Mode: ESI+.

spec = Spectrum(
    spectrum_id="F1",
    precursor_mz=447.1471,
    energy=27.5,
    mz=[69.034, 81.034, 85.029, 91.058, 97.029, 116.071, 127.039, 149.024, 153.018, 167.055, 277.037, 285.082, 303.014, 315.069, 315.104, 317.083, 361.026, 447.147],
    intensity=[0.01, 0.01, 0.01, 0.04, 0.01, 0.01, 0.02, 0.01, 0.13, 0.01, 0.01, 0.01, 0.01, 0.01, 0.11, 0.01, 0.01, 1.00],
    ann=["C4H5O+", "C5H5O+", "C4H5O2+", "", "C5H5O2+", "", "C6H7O3+", "C8H5O3+", "C7H5O4+", "C5H11O6+", "", "C9H17O10+ loss of C8H11NaO2", "", "C11H16NaO9+ loss of C6H12O3", "C12H20NaO8+ loss of C5H8O4", "", "", "C17H28NaO12+ (precursor)"]
)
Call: Likely formula C17H28O12 ([M+Na]+, ion C17H28NaO12+). (p = 0.80).

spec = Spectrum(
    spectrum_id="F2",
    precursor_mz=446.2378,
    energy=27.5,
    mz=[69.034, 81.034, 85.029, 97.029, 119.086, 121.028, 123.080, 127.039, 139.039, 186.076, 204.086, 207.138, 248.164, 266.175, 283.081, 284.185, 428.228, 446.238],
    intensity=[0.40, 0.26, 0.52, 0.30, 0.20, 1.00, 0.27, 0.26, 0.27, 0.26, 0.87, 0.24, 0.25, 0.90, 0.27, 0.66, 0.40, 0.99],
    ann=["C4H5O+", "C5H5O+", "C4H5O2+", "C5H5O2+", "C9H11+", "C7H5O2+", "C8H11O+", "C6H7O3+", "C7H7O3+", "C8H12NO4+", "C8H14NO5+", "C13H19O2+", "C15H22NO2+ loss of C6H14O7", "C15H24NO3+ loss of C6H12O6", "", "C15H26NO4+ loss of C6H10O5", "C21H34NO8+ loss of H2O", "C21H36NO9+ (precursor)"]
)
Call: Ion formula probably C21H36NO9+. (p = 0.78).

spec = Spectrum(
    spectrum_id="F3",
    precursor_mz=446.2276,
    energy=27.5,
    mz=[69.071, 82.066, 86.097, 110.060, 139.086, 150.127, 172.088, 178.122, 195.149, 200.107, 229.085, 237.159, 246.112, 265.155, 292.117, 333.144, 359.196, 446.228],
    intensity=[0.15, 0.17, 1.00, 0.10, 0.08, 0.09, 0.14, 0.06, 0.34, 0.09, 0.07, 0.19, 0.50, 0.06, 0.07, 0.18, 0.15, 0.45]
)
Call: Tentative formulas, best first: C23H32N3O6+ 0.86. If right, neutral C23H31N3O6, [M+H]+. Assuming C23H32N3O6+: fragment formulas: 359.196 C20H27N2O4+, 333.144 C17H21N2O5+, 265.155 C14H21N2O3+, 246.112 C14H16NO3+, 237.159 C13H21N2O2+, 229.085 C14H13O3+, 200.107 C13H14NO+, 195.149 C11H19N2O+, 178.122 C11H16NO+, 172.088 C10H10N3+, 150.127 C10H16N+, 139.086 C7H11N2O+, 110.060 C6H8NO+, 86.097 C5H12N+, 82.066 C5H8N+, 69.071 C5H9+. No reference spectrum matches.

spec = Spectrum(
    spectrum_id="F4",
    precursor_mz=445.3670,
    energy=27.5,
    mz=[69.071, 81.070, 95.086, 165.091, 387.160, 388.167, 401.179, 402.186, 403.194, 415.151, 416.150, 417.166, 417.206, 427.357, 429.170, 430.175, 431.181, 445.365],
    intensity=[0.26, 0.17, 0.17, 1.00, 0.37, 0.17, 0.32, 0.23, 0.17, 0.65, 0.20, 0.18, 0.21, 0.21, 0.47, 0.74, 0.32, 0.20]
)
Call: Ion formula probably C29H49O3+.

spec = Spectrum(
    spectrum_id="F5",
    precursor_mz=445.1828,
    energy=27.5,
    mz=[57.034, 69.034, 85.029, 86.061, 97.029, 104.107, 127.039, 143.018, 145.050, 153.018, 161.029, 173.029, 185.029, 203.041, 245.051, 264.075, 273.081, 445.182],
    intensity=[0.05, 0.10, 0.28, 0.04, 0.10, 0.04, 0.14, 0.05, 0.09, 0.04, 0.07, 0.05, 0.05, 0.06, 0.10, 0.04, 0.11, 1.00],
    ann=["C3H5O+", "C4H5O+", "C4H5O2+", "", "C5H5O2+", "", "C6H7O3+", "C2H7O7+", "C6H9O4+", "C7H5O4+", "", "C3H9O8+", "C4H9O8+", "", "", "", "", "C22H30NaO8+ (precursor)"]
)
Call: Ion formula probably C22H30NaO8+. (p = 0.62).

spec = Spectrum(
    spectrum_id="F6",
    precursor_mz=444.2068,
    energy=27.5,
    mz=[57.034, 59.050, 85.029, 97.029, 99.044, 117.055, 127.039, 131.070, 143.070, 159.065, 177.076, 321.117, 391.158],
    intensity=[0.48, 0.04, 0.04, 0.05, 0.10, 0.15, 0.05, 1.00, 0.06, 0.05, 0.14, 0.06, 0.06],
    ann=["C3H5O+", "C3H7O+", "C4H5O2+", "C5H5O2+", "C5H7O2+", "C5H9O3+", "C6H7O3+", "C6H11O3+", "C7H11O3+", "C7H11O4+", "C7H13O5+", "", ""]
)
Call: Likely formula C17H30O12 ([M+NH4]+, ion C17H34NO12+). (p = 0.80).
Ranked candidates for C17H30O12 [M+NH4]+: CC1OC(COC2(C)OC(C)C(O)C2O)(OC2OC(C)C(O)C(O)C2O)OC1O (7%); CC(C)(O)C1COC2C(CO)OC(OC3C(O)OC(CO)C(O)C3O)C(O)C2O1 (4%); none of these (89%)

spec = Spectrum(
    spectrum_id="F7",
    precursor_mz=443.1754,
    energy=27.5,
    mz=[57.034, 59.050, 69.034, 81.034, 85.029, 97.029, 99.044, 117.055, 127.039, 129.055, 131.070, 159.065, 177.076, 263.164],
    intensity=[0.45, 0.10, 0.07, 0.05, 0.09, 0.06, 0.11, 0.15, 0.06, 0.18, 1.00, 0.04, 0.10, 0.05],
    ann=["C3H5O+", "C3H7O+", "C4H5O+", "C5H5O+", "C4H5O2+", "C5H5O2+", "C5H7O2+", "C5H9O3+", "C6H7O3+", "C6H9O3+", "C6H11O3+", "C7H11O4+", "C7H13O5+", "C16H23O3+ loss of CH8O10"]
)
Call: Ion formula probably C17H31O13+. (p = 0.85).

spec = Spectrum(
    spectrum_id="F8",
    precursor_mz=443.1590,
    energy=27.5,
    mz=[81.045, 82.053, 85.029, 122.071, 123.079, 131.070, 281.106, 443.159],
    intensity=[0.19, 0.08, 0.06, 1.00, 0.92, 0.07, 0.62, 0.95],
    ann=["C4H5N2+", "", "C4H5O2+", "C6H8N3+", "C6H9N3+•", "C6H11O3+", "C12H17N4O2S+ loss of C6H10O5", "C18H27N4O7S+ (precursor)"]
)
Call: Ion formula probably C18H27N4O7S+. (p = 0.67).
Ranked candidates for C18H26N4O7S [M+H]+: Cc1ncc(Cn2c(C)c(CCOC3OC(CO)C(O)C(O)C3O)sc2=O)c(N)n1 (in silico) (17%); none of these (83%)

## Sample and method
Organism listed for the study: Quercus aliena var. acutiserrata
Instrument: Q Exactive
Project: Reference metabolome of Quercus aliena var. acutiserrata, several tissues, redundant spectra removed
